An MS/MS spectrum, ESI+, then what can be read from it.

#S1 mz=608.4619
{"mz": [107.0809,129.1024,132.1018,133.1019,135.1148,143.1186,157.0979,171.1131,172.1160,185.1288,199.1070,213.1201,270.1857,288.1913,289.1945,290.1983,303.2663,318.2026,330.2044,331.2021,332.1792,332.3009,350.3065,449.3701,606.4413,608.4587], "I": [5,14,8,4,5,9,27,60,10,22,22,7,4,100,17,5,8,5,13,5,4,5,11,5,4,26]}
Small ions: 143.1186 C7H15N2O+, 132.1018 C6H14NO2+, 129.1024 C6H13N2O+. Eluted at 7.5 min.

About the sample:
Sample origin: Homo sapiens
Mass spectrometer: maXis
Study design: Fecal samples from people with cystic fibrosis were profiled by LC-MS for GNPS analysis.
Clinical group: cystic fibrosis
Material: feces
Dataset: CF Fecal study
Tags: cystic fibrosis, fecal
